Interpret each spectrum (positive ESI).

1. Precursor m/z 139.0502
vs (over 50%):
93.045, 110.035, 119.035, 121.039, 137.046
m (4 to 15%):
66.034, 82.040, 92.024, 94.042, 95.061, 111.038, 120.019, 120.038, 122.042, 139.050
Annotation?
[M+H]+ of C6H6N2O2, probably Urocanic acid, O=C(O)C=Cc1cnc[nH]1. tR 19 s.

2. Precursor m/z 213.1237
vs (over 50%):
70.065 [C4H8N+]
s (15 to 50%):
116.071 [C5H10NO2+ (C5H7NO lost)]
m (4 to 15%):
213.123 [C10H17N2O3+ precursor]
w (up to 4%):
71.068, 110.071
What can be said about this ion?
Likely Pro-Pro, O=C(O)C1CCCN1C(=O)C1CCCN1 or a close isomer (C10H16N2O3, [M+H]+). tR 20 s.
Ranked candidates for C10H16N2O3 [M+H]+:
- Pro-Pro, O=C(O)C1CCCN1C(=O)C1CCCN1 74%
- not listed 26%

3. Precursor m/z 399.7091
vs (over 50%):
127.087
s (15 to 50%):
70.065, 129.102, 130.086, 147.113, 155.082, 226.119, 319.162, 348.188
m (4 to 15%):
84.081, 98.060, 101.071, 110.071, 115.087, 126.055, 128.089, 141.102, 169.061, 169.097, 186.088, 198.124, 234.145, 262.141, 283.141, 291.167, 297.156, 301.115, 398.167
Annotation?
Low-mass fragments fit 169.097 C8H13N2O2+, 169.061 C7H9N2O3+, 155.082 C7H11N2O2+, 147.113 C6H15N2O2+, 130.086 C6H12NO2+, 129.102 C6H13N2O+, 127.087 C6H11N2O+, 126.055 C6H8NO2+, 115.087 C5H11N2O+, 110.071 C5H8N3+, 101.071 C4H9N2O+, 84.081 C5H10N+, 70.065 C4H8N+. tR 21 s.

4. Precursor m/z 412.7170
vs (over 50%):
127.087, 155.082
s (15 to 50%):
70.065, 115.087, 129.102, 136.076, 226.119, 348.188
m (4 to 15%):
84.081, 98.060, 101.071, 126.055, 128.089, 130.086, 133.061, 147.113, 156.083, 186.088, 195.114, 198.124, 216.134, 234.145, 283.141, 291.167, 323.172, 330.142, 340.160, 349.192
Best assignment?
Low-mass fragments fit 155.082 C7H11N2O2+, 147.113 C6H15N2O2+, 136.076 C8H10NO+, 130.086 C6H12NO2+, 129.102 C6H13N2O+, 127.087 C6H11N2O+, 126.055 C6H8NO2+, 115.087 C5H11N2O+, 101.071 C4H9N2O+, 84.081 C5H10N+, 70.065 C4H8N+. tR 21 s.

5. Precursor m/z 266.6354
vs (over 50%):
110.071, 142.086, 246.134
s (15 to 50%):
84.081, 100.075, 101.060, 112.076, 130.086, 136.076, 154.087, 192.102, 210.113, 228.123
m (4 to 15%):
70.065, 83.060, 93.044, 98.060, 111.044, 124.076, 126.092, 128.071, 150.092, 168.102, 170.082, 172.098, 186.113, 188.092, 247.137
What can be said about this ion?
No confident match or formula. tR 21 s.

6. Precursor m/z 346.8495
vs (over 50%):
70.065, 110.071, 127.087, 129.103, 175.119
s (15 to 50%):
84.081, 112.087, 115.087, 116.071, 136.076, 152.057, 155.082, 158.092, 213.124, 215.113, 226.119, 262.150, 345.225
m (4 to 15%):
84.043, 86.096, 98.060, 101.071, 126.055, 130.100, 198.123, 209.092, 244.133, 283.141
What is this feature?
Low-mass fragments fit 136.076 C8H10NO+, 129.103 C6H13N2O+, 127.087 C6H11N2O+, 116.071 C5H10NO2+, 115.087 C5H11N2O+, 112.087 C5H10N3+, 110.071 C5H8N3+, 101.071 C4H9N2O+, 86.096 C5H12N+, 84.081 C5H10N+, 70.065 C4H8N+. tR 21 s.

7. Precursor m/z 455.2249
vs (over 50%):
127.087 [C6H11N2O+], 155.082 [C7H11N2O2+]
s (15 to 50%):
70.065 [C4H8N+], 129.102 [C6H13N2O+], 226.119 [C10H16N3O3+], 398.167 [C16H24N5O7+ (C3H7N lost)]
m (4 to 15%):
84.081 [C5H10N+], 98.060 [C5H8NO+], 101.071 [C4H9N2O+], 115.087 [C5H11N2O+], 126.055 [C6H8NO2+], 128.090, 130.086 [C6H12NO2+], 147.113 [C6H15N2O2+], 156.085, 195.113 [C10H15N2O2+], 198.124 [C9H16N3O2+], 209.093 [C10H13N2O3+], 227.120, 244.131, 252.134 [C12H18N3O3+], 261.156 [C10H21N4O4+], 283.140 [C12H19N4O4+], 301.115 [C11H17N4O6+], 323.137, 323.172 [C15H23N4O4+], 433.203
w (up to 4%):
378.187
Identity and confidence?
Best ion formula, uncertain: C19H31N6O7+. tR 22 s.

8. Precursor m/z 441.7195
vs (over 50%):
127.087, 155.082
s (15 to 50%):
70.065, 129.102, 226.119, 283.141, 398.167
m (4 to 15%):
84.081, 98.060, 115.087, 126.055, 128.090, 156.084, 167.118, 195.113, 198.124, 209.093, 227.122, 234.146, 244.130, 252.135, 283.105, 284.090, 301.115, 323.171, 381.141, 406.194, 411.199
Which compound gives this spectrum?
Low-mass fragments fit 155.082 C7H11N2O2+, 129.102 C6H13N2O+, 127.087 C6H11N2O+, 126.055 C6H8NO2+, 115.087 C5H11N2O+, 98.060 C5H8NO+, 84.081 C5H10N+, 70.065 C4H8N+. tR 23 s.

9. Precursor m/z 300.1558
vs (over 50%):
70.065 [C4H8N+], 157.097 [C7H13N2O2+], 213.124 [C10H17N2O3+ (C3H5NO2 lost)]
s (15 to 50%):
116.071 [C5H10NO2+], 185.092 [C8H13N2O3+]
m (4 to 15%):
139.086 [C7H11N2O+], 158.100, 214.127
Annotation?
Likely Ser-Pro-Pro, NC(CO)C(=O)N1CCCC1C(=O)N1CCCC1C(=O)O or a close isomer (C13H21N3O5, [M+H]+). Class: Polypeptides. tR 23 s.
Ranked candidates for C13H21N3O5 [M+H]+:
- Ser-Pro-Pro, NC(CO)C(=O)N1CCCC1C(=O)N1CCCC1C(=O)O 77%
- not listed 23%

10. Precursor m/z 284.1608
vs (over 50%):
70.065 [C4H8N+], 141.102 [C7H13N2O+], 213.124 [C10H17N2O3+ (C3H5NO lost)]
s (15 to 50%):
116.071 [C5H10NO2+], 152.057, 169.098 [C8H13N2O2+]
m (4 to 15%):
98.060 [C5H8NO+], 110.072 [C5H8N3+], 200.151, 214.126
w (up to 4%):
84.081, 135.030
Identity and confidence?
Likely Ala-Pro-Pro, CC(N)C(=O)N1CCCC1C(=O)N1CCCC1C(=O)O or a close isomer (C13H21N3O4, [M+H]+). tR 25 s.
Ranked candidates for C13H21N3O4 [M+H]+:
- Ala-Pro-Pro, CC(N)C(=O)N1CCCC1C(=O)N1CCCC1C(=O)O 75%
- not listed 25%

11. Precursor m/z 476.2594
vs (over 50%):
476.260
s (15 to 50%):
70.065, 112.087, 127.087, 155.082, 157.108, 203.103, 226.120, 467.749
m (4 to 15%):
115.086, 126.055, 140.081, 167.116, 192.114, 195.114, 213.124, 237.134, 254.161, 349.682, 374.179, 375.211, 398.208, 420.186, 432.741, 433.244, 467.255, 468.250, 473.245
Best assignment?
Low-mass fragments fit 157.108 C6H13N4O+, 155.082 C7H11N2O2+, 127.087 C6H11N2O+, 115.086 C5H11N2O+, 112.087 C5H10N3+, 70.065 C4H8N+. tR 26 s.

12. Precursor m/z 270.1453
vs (over 50%):
70.065 [C4H8N+], 127.087 [C6H11N2O+], 137.046
s (15 to 50%):
136.062, 155.082 [C7H11N2O2+], 213.124 [C10H17N2O3+ (C2H3NO lost)]
m (4 to 15%):
116.071 [C5H10NO2+], 128.089, 138.049, 253.119 [C12H17N2O4+ (NH3 lost)]
w (up to 4%):
168.102
Best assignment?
Likely Gly-Pro-Pro, NCC(=O)N1CCCC1C(=O)N1CCCC1C(=O)O or a close isomer (C12H19N3O4, [M+H]+). tR 26 s.
Ranked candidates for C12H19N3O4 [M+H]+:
- Gly-Pro-Pro, NCC(=O)N1CCCC1C(=O)N1CCCC1C(=O)O 72%
- not listed 28%

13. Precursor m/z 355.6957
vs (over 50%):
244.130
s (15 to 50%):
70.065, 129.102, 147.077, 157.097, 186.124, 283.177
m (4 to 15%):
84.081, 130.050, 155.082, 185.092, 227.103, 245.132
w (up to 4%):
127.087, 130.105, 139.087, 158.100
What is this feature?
Low-mass fragments fit 155.082 C7H11N2O2+, 147.077 C5H11N2O3+, 130.050 C5H8NO3+, 129.102 C6H13N2O+, 84.081 C5H10N+, 70.065 C4H8N+. tR 27 s.

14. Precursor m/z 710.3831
vs (over 50%):
710.383 [C31H52N9O10+ precursor]
s (15 to 50%):
157.097 [C7H13N2O2+], 185.092 [C8H13N2O3+], 244.130, 283.177 [C13H23N4O3+], 380.230, 467.262
m (4 to 15%):
129.102 [C6H13N2O+], 186.124 [C8H16N3O2+], 264.135 [C13H18N3O3+], 282.145, 284.181, 339.167, 372.225, 381.233, 449.252, 468.264, 526.299 [C23H40N7O7+], 623.351 [C28H47N8O8+ (C3H5NO2 lost)]
w (up to 4%):
70.065 [C4H8N+], 147.076 [C5H11N2O3+], 155.082 [C7H11N2O2+], 158.101, 186.096, 245.133, 527.302, 624.355, 692.372 [C31H50N9O9+ (H2O lost)]
What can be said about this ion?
C31H52N9O10+; most likely C31H51N9O10 as [M+H]+. No structure assigned. tR 28 s.
Ranked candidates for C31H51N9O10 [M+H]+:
- NCCCCC(NC(=O)CNC(=O)C1CCCN1C(=O)C1CCCN1C(=O)C(N)CO)C(=O)N1CCCC1C(=O)NC(CCC(N)=O)C(=O)O (in silico) 19%
- not listed 81%

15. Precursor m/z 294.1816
vs (over 50%):
84.081 [C5H10N+]
s (15 to 50%):
136.075 [C8H10NO+]
m (4 to 15%):
85.084, 107.049 [C7H7O+], 119.050 [C8H7O+], 120.080 [C8H10N+], 123.044 [C7H7O2+], 129.102 [C6H13N2O+], 130.087 [C6H12NO2+], 147.044 [C9H7O2+], 147.113 [C6H15N2O2+], 165.055 [C9H9O3+], 186.126, 198.055, 216.065, 277.156 [C15H21N2O3+ (NH3 lost)]
w (up to 4%):
70.065, 85.039, 110.072, 180.072, 193.097, 195.073, 198.084
Annotation?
Tentatively Lysylphenylalanine, NCCCCC(N)C(=O)NC(Cc1ccccc1)C(=O)O or a related isomer (C15H23N3O3, [M+H]+). Class: Carboxylic acids and derivatives. tR 30 s.
Ranked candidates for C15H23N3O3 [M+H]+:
- Lysylphenylalanine, NCCCCC(N)C(=O)NC(Cc1ccccc1)C(=O)O 55%
- phenylalanyllysine, NCCCCC(NC(=O)C(N)Cc1ccccc1)C(=O)O 6%
- not listed 39%

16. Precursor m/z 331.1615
vs (over 50%):
86.096 [C5H12N+], 102.055 [C4H8NO2+], 116.070 [C5H10NO2+], 158.093 [C6H12N3O2+], 175.119 [C6H15N4O2+], 217.082 [C8H13N2O5+]
s (15 to 50%):
70.065 [C4H8N+], 84.044 [C4H6NO+], 112.087 [C5H10N3+], 115.086 [C5H11N2O+], 154.059, 181.061 [C8H9N2O3+], 199.072 [C8H11N2O4+], 227.104 [C10H15N2O4+], 231.098 [C9H15N2O5+], 245.077 [C9H13N2O6+ (C4H10N2 lost)], 269.125 [C11H17N4O4+ (C2H6O2 lost)], 287.136 [C11H19N4O5+ (C2H4O lost)], 304.161
m (4 to 15%):
88.039 [C3H6NO2+], 130.098 [C5H12N3O+], 157.061 [C6H9N2O3+], 167.082 [C8H11N2O2+], 172.066, 195.078 [C9H11N2O3+], 213.088 [C9H13N2O4+], 226.120 [C10H16N3O3+], 252.098 [C11H14N3O4+ (C2H9NO2 lost)]
Identity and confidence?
C13H23N4O6+; most likely C13H22N4O6 as [M+H]+. No structure assigned. This scan alone may not settle the call. tR 31 s.
Ranked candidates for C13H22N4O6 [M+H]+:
- Ser-Gln-Pro, NC(=O)CCC(NC(=O)C(N)CO)C(=O)N1CCCC1C(=O)O 46%
- not listed 54%

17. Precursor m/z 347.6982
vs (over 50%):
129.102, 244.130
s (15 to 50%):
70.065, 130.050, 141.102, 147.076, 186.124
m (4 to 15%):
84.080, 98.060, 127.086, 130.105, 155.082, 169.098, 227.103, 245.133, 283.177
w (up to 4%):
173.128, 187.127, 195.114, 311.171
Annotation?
Low-mass fragments fit 147.076 C5H11N2O3+, 141.102 C7H13N2O+, 130.050 C5H8NO3+, 129.102 C6H13N2O+, 84.080 C5H10N+, 70.065 C4H8N+. tR 31 s.

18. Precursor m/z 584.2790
vs (over 50%):
584.278 [C23H38N9O9+ precursor]
s (15 to 50%):
203.103
m (4 to 15%):
70.065 [C4H8N+], 110.072 [C5H8N3+], 115.087 [C5H11N2O+], 127.087 [C6H11N2O+], 155.082 [C7H11N2O2+], 168.077 [C7H10N3O2+], 169.061 [C7H9N2O3+], 197.105, 226.119 [C10H16N3O3+], 257.126 [C11H13N8+], 266.116 [C13H12N7+], 283.140, 354.188, 365.157, 380.190, 382.184, 488.734, 489.234 [C22H31N7O6+•], 497.248 [C20H33N8O7+ (C3H5NO2 lost)], 526.238 [C20H32N9O8+ (C3H6O lost)], 572.268
w (up to 4%):
129.102 [C6H13N2O+], 258.109 [C10H16N3O5+], 383.186, 491.205, 566.267 [C23H36N9O8+ (H2O lost)]
What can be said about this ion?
Best ion formula, uncertain: C23H38N9O9+. tR 33 s.
Ranked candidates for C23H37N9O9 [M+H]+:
- N=C(N)NCCCC(NC(=O)CNC(=O)CNC(=O)C1CCC(=O)N1)C(=O)N1CCCC1C(=O)NC(CO)C(=O)O (in silico) 12%
- not listed 88%

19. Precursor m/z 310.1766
vs (over 50%):
213.124 [C10H17N2O3+ (C5H7NO lost)]
s (15 to 50%):
70.065 [C4H8N+], 116.071 [C5H10NO2+], 136.076 [C8H10NO+]
m (4 to 15%):
98.060 [C5H8NO+], 110.071 [C5H8N3+], 119.049 [C8H7O+], 126.055 [C6H8NO2+], 195.114 [C10H15N2O2+], 211.119, 214.127, 225.099, 228.147, 310.177 [C15H24N3O4+ precursor]
w (up to 4%):
129.102, 147.076, 167.118, 244.129
What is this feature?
Tentatively Pro-Pro-Pro, O=C(O)C1CCCN1C(=O)C1CCCN1C(=O)C1CCCN1 or a related isomer (C15H23N3O4, [M+H]+). Class: Polypeptides. This scan alone may not settle the call. tR 34 s.
Ranked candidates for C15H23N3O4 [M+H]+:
- Pro-Pro-Pro, O=C(O)C1CCCN1C(=O)C1CCCN1C(=O)C1CCCN1 66%
- not listed 34%

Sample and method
Species: Homo sapiens
Instrument: maXis
Study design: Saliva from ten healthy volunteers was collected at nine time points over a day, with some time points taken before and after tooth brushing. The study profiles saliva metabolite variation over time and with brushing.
Time: time point 5
Extract: methanol
Material: saliva
Title: SEED - Saliva Metabolomics
Repository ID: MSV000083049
